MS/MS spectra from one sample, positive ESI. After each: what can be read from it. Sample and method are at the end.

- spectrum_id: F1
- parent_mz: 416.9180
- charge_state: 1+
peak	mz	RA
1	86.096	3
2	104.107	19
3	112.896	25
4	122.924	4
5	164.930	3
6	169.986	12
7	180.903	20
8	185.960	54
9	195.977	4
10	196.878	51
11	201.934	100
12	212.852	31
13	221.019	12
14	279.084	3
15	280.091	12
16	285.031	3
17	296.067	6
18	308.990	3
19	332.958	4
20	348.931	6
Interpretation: Likely inorganic or metal-containing ion. Estimated probability 0.80. RT = 0.2 min

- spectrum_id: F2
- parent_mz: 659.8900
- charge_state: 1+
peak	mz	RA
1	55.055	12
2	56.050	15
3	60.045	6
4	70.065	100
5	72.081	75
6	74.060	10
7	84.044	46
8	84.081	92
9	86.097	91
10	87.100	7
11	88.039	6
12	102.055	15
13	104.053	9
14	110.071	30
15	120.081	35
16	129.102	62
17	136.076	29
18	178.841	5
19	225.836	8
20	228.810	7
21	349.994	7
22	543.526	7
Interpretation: Fragments with one fitting formula: 120.081 C8H10N+, 110.071 C5H8N3+, 102.055 C4H8NO2+, 88.039 C3H6NO2+, 86.097 C5H12N+, 84.081 C5H10N+, 84.044 C4H6NO+, 74.060 C3H8NO+, 72.081 C4H10N+, 70.065 C4H8N+, 60.045 C2H6NO+, 56.050 C3H6N+, 55.055 C4H7+. No confident formula. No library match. RT = 3.8 min

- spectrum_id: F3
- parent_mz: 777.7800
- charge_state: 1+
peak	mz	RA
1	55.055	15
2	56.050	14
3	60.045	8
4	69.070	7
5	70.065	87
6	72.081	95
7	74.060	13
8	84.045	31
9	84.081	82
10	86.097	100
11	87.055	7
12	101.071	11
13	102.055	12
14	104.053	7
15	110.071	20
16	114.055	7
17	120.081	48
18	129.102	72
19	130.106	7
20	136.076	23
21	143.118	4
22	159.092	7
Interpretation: Fragments with one fitting formula: 159.092 C10H11N2+, 136.076 C8H10NO+, 129.102 C6H13N2O+, 120.081 C8H10N+, 114.055 C5H8NO2+, 110.071 C5H8N3+, 102.055 C4H8NO2+, 101.071 C4H9N2O+, 87.055 C3H7N2O+, 86.097 C5H12N+, 84.081 C5H10N+, 84.045 C4H6NO+, 74.060 C3H8NO+, 72.081 C4H10N+, 70.065 C4H8N+, 69.070 C5H9+, 60.045 C2H6NO+, 56.050 C3H6N+, 55.055 C4H7+. No confident formula. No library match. RT = 4.1 min

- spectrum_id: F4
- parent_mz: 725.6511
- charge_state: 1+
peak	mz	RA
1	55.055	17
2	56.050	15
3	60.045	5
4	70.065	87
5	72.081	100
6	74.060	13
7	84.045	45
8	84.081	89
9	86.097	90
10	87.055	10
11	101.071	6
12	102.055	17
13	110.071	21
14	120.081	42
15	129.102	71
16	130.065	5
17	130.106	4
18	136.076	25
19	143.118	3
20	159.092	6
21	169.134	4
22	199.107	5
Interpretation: Fragments with one fitting formula: 159.092 C10H11N2+, 136.076 C8H10NO+, 129.102 C6H13N2O+, 120.081 C8H10N+, 110.071 C5H8N3+, 102.055 C4H8NO2+, 101.071 C4H9N2O+, 87.055 C3H7N2O+, 86.097 C5H12N+, 84.081 C5H10N+, 84.045 C4H6NO+, 74.060 C3H8NO+, 72.081 C4H10N+, 70.065 C4H8N+, 60.045 C2H6NO+, 56.050 C3H6N+, 55.055 C4H7+. Tentative formulas, best first: C42H85N4O5+ (score 0.12, explains 100%). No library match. RT = 4.1 min

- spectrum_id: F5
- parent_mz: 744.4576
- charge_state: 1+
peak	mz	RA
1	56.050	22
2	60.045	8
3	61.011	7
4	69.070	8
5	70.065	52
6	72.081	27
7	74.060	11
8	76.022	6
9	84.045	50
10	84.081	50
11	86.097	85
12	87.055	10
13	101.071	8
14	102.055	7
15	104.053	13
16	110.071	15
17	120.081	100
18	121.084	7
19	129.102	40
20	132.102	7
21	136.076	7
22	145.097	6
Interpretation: Fragments with one fitting formula: 145.097 C6H13N2O2+, 136.076 C8H10NO+, 132.102 C6H14NO2+, 129.102 C6H13N2O+, 120.081 C8H10N+, 110.071 C5H8N3+, 102.055 C4H8NO2+, 101.071 C4H9N2O+, 87.055 C3H7N2O+, 86.097 C5H12N+, 84.081 C5H10N+, 84.045 C4H6NO+, 74.060 C3H8NO+, 72.081 C4H10N+, 70.065 C4H8N+, 69.070 C5H9+, 60.045 C2H6NO+, 56.050 C3H6N+. No confident formula. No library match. RT = 4.2 min

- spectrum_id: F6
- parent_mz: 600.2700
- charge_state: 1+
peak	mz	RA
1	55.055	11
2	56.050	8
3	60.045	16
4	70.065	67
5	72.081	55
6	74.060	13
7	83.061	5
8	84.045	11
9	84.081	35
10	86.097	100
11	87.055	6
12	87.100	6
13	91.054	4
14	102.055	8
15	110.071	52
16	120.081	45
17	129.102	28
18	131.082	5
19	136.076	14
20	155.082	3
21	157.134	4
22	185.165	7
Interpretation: Fragments with one fitting formula: 136.076 C8H10NO+, 131.082 C5H11N2O2+, 129.102 C6H13N2O+, 120.081 C8H10N+, 110.071 C5H8N3+, 102.055 C4H8NO2+, 87.055 C3H7N2O+, 86.097 C5H12N+, 84.081 C5H10N+, 84.045 C4H6NO+, 74.060 C3H8NO+, 72.081 C4H10N+, 70.065 C4H8N+, 60.045 C2H6NO+, 56.050 C3H6N+, 55.055 C4H7+. Tentative formulas, best first: C34H38N3O7+ (score 0.10, explains 97%). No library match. RT = 4.4 min

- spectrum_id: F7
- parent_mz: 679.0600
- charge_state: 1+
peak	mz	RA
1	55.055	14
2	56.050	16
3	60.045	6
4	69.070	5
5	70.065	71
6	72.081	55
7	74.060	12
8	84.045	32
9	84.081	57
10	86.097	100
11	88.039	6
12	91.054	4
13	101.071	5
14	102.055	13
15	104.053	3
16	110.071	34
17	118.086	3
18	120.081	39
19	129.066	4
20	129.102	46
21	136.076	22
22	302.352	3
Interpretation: Fragments with one fitting formula: 136.076 C8H10NO+, 129.102 C6H13N2O+, 120.081 C8H10N+, 110.071 C5H8N3+, 102.055 C4H8NO2+, 88.039 C3H6NO2+, 86.097 C5H12N+, 84.081 C5H10N+, 84.045 C4H6NO+, 74.060 C3H8NO+, 72.081 C4H10N+, 70.065 C4H8N+, 60.045 C2H6NO+, 56.050 C3H6N+, 55.055 C4H7+. No confident formula. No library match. RT = 4.5 min

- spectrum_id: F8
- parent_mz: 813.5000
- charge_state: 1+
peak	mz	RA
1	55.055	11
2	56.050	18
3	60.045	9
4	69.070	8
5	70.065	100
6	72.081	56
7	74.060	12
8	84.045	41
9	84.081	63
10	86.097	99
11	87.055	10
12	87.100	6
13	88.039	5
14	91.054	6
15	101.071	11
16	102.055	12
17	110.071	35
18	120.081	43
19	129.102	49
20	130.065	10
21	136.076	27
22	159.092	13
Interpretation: Fragments with one fitting formula: 159.092 C10H11N2+, 136.076 C8H10NO+, 130.065 C9H8N+, 129.102 C6H13N2O+, 120.081 C8H10N+, 110.071 C5H8N3+, 102.055 C4H8NO2+, 101.071 C4H9N2O+, 91.054 C7H7+, 88.039 C3H6NO2+, 87.055 C3H7N2O+, 86.097 C5H12N+, 84.081 C5H10N+, 84.045 C4H6NO+, 74.060 C3H8NO+, 72.081 C4H10N+, 70.065 C4H8N+, 69.070 C5H9+, 60.045 C2H6NO+, 56.050 C3H6N+, 55.055 C4H7+. No confident formula. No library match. RT = 4.5 min

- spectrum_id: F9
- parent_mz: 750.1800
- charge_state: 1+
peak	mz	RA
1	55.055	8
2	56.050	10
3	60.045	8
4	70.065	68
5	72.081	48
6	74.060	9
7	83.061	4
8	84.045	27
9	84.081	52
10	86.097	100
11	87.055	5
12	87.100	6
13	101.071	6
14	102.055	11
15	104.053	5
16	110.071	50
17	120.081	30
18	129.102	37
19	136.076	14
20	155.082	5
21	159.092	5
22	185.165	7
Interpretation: Fragments with one fitting formula: 159.092 C10H11N2+, 136.076 C8H10NO+, 129.102 C6H13N2O+, 120.081 C8H10N+, 110.071 C5H8N3+, 102.055 C4H8NO2+, 101.071 C4H9N2O+, 86.097 C5H12N+, 84.081 C5H10N+, 84.045 C4H6NO+, 74.060 C3H8NO+, 72.081 C4H10N+, 70.065 C4H8N+, 60.045 C2H6NO+, 56.050 C3H6N+, 55.055 C4H7+. Tentative formulas, best first: C23H36N5O23+ (score 0.25, explains 97%). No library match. RT = 4.6 min

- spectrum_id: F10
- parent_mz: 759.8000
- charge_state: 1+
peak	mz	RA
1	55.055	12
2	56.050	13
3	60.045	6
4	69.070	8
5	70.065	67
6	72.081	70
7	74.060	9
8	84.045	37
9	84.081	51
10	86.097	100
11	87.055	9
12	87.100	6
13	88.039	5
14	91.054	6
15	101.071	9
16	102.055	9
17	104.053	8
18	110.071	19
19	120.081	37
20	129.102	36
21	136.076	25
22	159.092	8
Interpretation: Fragments with one fitting formula: 159.092 C10H11N2+, 136.076 C8H10NO+, 129.102 C6H13N2O+, 120.081 C8H10N+, 110.071 C5H8N3+, 102.055 C4H8NO2+, 101.071 C4H9N2O+, 91.054 C7H7+, 87.055 C3H7N2O+, 86.097 C5H12N+, 84.081 C5H10N+, 84.045 C4H6NO+, 74.060 C3H8NO+, 72.081 C4H10N+, 70.065 C4H8N+, 69.070 C5H9+, 60.045 C2H6NO+, 56.050 C3H6N+, 55.055 C4H7+. No confident formula. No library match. RT = 4.6 min

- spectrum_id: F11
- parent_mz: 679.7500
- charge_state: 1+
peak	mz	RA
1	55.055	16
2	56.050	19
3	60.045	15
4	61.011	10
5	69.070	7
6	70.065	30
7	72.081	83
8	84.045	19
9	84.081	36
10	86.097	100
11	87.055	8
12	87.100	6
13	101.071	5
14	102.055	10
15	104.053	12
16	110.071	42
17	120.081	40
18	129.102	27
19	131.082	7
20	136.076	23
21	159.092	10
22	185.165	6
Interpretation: Fragments with one fitting formula: 159.092 C10H11N2+, 136.076 C8H10NO+, 131.082 C5H11N2O2+, 129.102 C6H13N2O+, 120.081 C8H10N+, 110.071 C5H8N3+, 102.055 C4H8NO2+, 101.071 C4H9N2O+, 87.055 C3H7N2O+, 86.097 C5H12N+, 84.081 C5H10N+, 84.045 C4H6NO+, 72.081 C4H10N+, 70.065 C4H8N+, 69.070 C5H9+, 60.045 C2H6NO+, 56.050 C3H6N+, 55.055 C4H7+. No confident formula. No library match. RT = 4.7 min

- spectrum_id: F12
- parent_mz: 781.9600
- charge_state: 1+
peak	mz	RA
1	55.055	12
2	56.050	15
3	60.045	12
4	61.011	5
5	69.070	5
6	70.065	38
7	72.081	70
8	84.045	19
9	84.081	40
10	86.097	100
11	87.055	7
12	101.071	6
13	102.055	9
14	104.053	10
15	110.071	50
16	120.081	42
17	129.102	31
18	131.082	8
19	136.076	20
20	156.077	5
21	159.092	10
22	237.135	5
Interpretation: Fragments with one fitting formula: 159.092 C10H11N2+, 156.077 C6H10N3O2+, 136.076 C8H10NO+, 131.082 C5H11N2O2+, 129.102 C6H13N2O+, 120.081 C8H10N+, 110.071 C5H8N3+, 102.055 C4H8NO2+, 101.071 C4H9N2O+, 87.055 C3H7N2O+, 86.097 C5H12N+, 84.081 C5H10N+, 84.045 C4H6NO+, 72.081 C4H10N+, 70.065 C4H8N+, 69.070 C5H9+, 60.045 C2H6NO+, 56.050 C3H6N+, 55.055 C4H7+. No confident formula. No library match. RT = 4.7 min

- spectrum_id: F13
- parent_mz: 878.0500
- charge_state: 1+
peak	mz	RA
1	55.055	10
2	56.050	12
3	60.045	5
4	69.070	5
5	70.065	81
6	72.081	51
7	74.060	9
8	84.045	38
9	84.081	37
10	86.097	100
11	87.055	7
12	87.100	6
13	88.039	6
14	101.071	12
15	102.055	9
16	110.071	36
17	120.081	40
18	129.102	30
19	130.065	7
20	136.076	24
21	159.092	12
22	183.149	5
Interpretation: Fragments with one fitting formula: 159.092 C10H11N2+, 136.076 C8H10NO+, 130.065 C9H8N+, 120.081 C8H10N+, 110.071 C5H8N3+, 102.055 C4H8NO2+, 101.071 C4H9N2O+, 88.039 C3H6NO2+, 87.055 C3H7N2O+, 86.097 C5H12N+, 84.081 C5H10N+, 84.045 C4H6NO+, 74.060 C3H8NO+, 72.081 C4H10N+, 70.065 C4H8N+, 69.070 C5H9+, 60.045 C2H6NO+, 56.050 C3H6N+, 55.055 C4H7+. No confident formula. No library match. RT = 4.8 min

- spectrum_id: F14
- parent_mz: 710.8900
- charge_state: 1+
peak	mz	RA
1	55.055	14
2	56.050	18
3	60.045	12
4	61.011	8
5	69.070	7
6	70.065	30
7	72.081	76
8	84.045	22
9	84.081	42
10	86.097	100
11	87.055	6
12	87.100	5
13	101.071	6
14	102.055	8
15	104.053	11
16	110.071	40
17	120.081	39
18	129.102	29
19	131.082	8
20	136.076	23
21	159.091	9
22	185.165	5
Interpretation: Fragments with one fitting formula: 159.091 C10H11N2+, 136.076 C8H10NO+, 131.082 C5H11N2O2+, 129.102 C6H13N2O+, 120.081 C8H10N+, 110.071 C5H8N3+, 102.055 C4H8NO2+, 101.071 C4H9N2O+, 87.055 C3H7N2O+, 86.097 C5H12N+, 84.081 C5H10N+, 84.045 C4H6NO+, 72.081 C4H10N+, 70.065 C4H8N+, 69.070 C5H9+, 60.045 C2H6NO+, 56.050 C3H6N+, 55.055 C4H7+. No confident formula. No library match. RT = 4.8 min

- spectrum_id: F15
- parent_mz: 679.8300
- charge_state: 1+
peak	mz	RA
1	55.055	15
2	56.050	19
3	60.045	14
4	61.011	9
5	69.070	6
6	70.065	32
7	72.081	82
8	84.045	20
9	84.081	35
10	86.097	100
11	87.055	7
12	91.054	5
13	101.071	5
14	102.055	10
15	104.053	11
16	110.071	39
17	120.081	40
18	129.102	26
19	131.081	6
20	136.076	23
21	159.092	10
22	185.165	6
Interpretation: Fragments with one fitting formula: 159.092 C10H11N2+, 136.076 C8H10NO+, 131.081 C5H11N2O2+, 129.102 C6H13N2O+, 120.081 C8H10N+, 110.071 C5H8N3+, 102.055 C4H8NO2+, 101.071 C4H9N2O+, 91.054 C7H7+, 87.055 C3H7N2O+, 86.097 C5H12N+, 84.081 C5H10N+, 84.045 C4H6NO+, 72.081 C4H10N+, 70.065 C4H8N+, 69.070 C5H9+, 60.045 C2H6NO+, 56.050 C3H6N+, 55.055 C4H7+. No confident formula. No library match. RT = 4.8 min

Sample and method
Species: Mus musculus
Mass spectrometer: Q Exactive
Method: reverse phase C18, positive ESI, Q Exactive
Material: colon
Extract: methanol-water (1:1)
Dataset: ABX 3D Mouse Plates 1-16
Keywords: 3DMouse
Accession: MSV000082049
